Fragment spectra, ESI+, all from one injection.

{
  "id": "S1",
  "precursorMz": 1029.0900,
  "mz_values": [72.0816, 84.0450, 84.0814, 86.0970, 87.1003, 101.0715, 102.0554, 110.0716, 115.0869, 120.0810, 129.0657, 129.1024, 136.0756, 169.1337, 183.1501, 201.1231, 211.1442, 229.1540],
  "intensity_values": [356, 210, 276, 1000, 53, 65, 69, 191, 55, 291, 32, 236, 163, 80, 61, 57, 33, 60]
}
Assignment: Fragments with one fitting formula: 115.0869 C5H11N2O+, 110.0716 C5H8N3+, 102.0554 C4H8NO2+, 101.0715 C4H9N2O+, 86.0970 C5H12N+, 84.0814 C5H10N+, 84.0450 C4H6NO+, 72.0816 C4H10N+. No formula scored well. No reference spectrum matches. Retention time: 9.9 min.

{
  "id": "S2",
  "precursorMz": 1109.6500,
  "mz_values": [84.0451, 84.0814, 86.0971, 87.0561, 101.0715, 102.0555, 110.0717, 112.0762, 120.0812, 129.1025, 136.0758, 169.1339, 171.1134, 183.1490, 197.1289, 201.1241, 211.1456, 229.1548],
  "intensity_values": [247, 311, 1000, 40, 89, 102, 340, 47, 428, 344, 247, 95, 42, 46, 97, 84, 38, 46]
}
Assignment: Fragments with one fitting formula: 169.1339 C9H17N2O+, 110.0717 C5H8N3+, 102.0555 C4H8NO2+, 101.0715 C4H9N2O+, 86.0971 C5H12N+, 84.0814 C5H10N+, 84.0451 C4H6NO+. No formula scored well. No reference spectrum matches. Retention time: 9.9 min.

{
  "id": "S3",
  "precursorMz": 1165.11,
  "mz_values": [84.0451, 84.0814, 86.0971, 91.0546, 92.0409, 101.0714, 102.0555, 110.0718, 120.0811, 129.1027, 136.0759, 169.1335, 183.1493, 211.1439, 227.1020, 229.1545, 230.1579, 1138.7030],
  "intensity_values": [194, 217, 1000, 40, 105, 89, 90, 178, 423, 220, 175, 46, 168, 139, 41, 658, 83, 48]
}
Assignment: Fragments with one fitting formula: 136.0759 C8H10NO+, 102.0555 C4H8NO2+, 101.0714 C4H9N2O+, 86.0971 C5H12N+, 84.0814 C5H10N+, 84.0451 C4H6NO+. No formula scored well. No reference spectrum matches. Retention time: 10.0 min.

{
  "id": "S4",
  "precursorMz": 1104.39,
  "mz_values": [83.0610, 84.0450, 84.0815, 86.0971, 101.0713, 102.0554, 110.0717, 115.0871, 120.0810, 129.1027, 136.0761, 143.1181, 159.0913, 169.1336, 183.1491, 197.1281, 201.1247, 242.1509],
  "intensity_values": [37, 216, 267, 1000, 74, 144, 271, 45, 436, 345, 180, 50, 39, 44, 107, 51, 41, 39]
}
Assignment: Fragments with one fitting formula: 136.0761 C8H10NO+, 110.0717 C5H8N3+, 102.0554 C4H8NO2+, 101.0713 C4H9N2O+, 86.0971 C5H12N+, 84.0815 C5H10N+, 84.0450 C4H6NO+. No formula scored well. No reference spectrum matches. Retention time: 9.9 min.

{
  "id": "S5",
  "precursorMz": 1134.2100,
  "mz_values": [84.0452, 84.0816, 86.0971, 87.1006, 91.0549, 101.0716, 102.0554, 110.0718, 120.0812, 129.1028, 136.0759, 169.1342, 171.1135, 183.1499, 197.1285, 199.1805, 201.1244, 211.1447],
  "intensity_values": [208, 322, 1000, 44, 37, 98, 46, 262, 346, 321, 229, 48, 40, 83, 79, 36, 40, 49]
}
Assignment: Fragments with one fitting formula: 101.0716 C4H9N2O+, 86.0971 C5H12N+, 84.0816 C5H10N+, 84.0452 C4H6NO+. No formula scored well. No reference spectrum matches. Retention time: 9.9 min.

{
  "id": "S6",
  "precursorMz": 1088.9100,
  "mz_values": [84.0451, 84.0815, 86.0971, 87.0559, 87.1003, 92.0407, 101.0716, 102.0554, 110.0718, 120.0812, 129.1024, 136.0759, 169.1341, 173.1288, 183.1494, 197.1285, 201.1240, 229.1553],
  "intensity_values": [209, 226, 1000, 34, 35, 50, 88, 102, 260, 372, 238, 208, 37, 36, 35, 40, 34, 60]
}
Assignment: Fragments with one fitting formula: 110.0718 C5H8N3+, 102.0554 C4H8NO2+, 101.0716 C4H9N2O+, 86.0971 C5H12N+, 84.0815 C5H10N+, 84.0451 C4H6NO+. No formula scored well. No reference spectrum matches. Retention time: 9.9 min.

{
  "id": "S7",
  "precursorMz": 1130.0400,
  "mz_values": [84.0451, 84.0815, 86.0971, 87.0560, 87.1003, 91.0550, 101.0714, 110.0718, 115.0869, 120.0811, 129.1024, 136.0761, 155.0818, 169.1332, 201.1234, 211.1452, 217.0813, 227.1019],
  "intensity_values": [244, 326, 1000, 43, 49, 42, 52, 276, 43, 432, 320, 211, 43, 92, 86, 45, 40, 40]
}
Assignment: Fragments with one fitting formula: 136.0761 C8H10NO+, 101.0714 C4H9N2O+, 86.0971 C5H12N+, 84.0815 C5H10N+, 84.0451 C4H6NO+. No formula scored well. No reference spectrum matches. Retention time: 9.9 min.

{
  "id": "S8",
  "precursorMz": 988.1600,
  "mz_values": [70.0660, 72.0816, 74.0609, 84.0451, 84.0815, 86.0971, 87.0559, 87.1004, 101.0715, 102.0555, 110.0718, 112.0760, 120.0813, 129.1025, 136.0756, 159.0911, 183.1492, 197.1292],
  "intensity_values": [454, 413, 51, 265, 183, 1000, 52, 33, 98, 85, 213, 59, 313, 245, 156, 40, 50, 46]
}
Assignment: Fragments with one fitting formula: 112.0760 C6H10NO+, 102.0555 C4H8NO2+, 101.0715 C4H9N2O+, 87.0559 C3H7N2O+, 86.0971 C5H12N+, 84.0815 C5H10N+, 84.0451 C4H6NO+, 74.0609 C3H8NO+, 72.0816 C4H10N+, 70.0660 C4H8N+. No formula scored well. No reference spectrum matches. Retention time: 9.9 min.

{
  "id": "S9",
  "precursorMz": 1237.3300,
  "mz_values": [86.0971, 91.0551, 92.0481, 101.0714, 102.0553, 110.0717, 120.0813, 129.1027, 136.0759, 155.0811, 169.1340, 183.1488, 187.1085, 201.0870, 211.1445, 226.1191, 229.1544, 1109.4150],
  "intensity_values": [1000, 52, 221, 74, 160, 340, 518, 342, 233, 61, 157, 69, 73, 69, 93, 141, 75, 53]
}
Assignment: Fragments with one fitting formula: 169.1340 C9H17N2O+, 136.0759 C8H10NO+, 110.0717 C5H8N3+, 102.0553 C4H8NO2+, 101.0714 C4H9N2O+, 91.0551 C7H7+, 86.0971 C5H12N+. No formula scored well. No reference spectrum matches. Retention time: 9.9 min.

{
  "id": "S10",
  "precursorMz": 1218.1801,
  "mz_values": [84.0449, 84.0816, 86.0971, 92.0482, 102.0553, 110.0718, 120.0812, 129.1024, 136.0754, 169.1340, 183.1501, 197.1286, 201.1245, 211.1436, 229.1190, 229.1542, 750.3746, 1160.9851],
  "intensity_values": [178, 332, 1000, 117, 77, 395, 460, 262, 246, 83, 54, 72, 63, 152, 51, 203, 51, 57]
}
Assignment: Fragments with one fitting formula: 169.1340 C9H17N2O+, 102.0553 C4H8NO2+, 86.0971 C5H12N+, 84.0816 C5H10N+, 84.0449 C4H6NO+. No formula scored well. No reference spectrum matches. Retention time: 10.0 min.

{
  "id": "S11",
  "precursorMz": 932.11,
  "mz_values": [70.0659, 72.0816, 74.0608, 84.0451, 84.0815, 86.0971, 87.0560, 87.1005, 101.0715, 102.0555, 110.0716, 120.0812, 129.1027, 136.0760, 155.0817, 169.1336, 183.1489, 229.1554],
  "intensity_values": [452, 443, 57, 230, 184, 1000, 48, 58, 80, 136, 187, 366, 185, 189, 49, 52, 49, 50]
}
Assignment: Fragments with one fitting formula: 136.0760 C8H10NO+, 110.0716 C5H8N3+, 102.0555 C4H8NO2+, 101.0715 C4H9N2O+, 86.0971 C5H12N+, 84.0815 C5H10N+, 84.0451 C4H6NO+, 74.0608 C3H8NO+, 72.0816 C4H10N+, 70.0659 C4H8N+. No formula scored well. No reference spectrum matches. Retention time: 10.0 min.

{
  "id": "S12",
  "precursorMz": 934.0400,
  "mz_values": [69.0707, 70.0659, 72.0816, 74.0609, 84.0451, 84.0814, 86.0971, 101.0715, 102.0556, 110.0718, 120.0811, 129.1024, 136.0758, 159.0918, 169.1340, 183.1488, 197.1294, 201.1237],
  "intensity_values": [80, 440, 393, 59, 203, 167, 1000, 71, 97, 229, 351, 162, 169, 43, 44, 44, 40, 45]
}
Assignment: Fragments with one fitting formula: 102.0556 C4H8NO2+, 101.0715 C4H9N2O+, 86.0971 C5H12N+, 84.0814 C5H10N+, 84.0451 C4H6NO+, 74.0609 C3H8NO+, 72.0816 C4H10N+, 70.0659 C4H8N+, 69.0707 C5H9+. No formula scored well. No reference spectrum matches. Retention time: 10.0 min.

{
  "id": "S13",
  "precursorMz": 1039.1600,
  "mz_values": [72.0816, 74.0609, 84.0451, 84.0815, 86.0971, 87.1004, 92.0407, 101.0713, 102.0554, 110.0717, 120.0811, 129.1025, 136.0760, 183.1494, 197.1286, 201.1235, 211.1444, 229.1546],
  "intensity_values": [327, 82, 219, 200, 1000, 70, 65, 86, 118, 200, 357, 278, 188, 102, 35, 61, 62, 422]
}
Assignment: Fragments with one fitting formula: 136.0760 C8H10NO+, 110.0717 C5H8N3+, 102.0554 C4H8NO2+, 101.0713 C4H9N2O+, 86.0971 C5H12N+, 84.0815 C5H10N+, 84.0451 C4H6NO+, 74.0609 C3H8NO+, 72.0816 C4H10N+. No formula scored well. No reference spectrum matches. Retention time: 9.9 min.

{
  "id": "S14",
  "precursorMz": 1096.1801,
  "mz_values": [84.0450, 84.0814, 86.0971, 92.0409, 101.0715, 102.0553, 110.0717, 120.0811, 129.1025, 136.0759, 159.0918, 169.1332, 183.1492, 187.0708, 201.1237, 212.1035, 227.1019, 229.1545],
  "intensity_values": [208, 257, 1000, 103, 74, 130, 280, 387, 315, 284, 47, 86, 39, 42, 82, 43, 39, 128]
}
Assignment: Fragments with one fitting formula: 136.0759 C8H10NO+, 110.0717 C5H8N3+, 102.0553 C4H8NO2+, 101.0715 C4H9N2O+, 86.0971 C5H12N+, 84.0814 C5H10N+, 84.0450 C4H6NO+. No formula scored well. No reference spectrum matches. Retention time: 10.0 min.

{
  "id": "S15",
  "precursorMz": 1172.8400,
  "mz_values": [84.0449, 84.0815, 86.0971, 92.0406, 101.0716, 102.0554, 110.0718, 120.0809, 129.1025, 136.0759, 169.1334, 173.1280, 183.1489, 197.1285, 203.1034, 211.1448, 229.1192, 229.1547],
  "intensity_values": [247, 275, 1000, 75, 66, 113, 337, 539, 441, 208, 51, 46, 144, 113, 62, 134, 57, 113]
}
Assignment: Fragments with one fitting formula: 136.0759 C8H10NO+, 102.0554 C4H8NO2+, 101.0716 C4H9N2O+, 86.0971 C5H12N+, 84.0815 C5H10N+, 84.0449 C4H6NO+. No formula scored well. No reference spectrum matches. Retention time: 10.0 min.

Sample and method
Sample origin: Nostoc punctiforme
Mass spectrometer: Q Exactive
Preparation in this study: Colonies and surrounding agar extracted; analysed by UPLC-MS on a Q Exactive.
This injection: strain: ATCC 29133 (PCC 73102); genotype: pks2 knockout
Title: Nostoc punctiforme ATCC 29133
Repository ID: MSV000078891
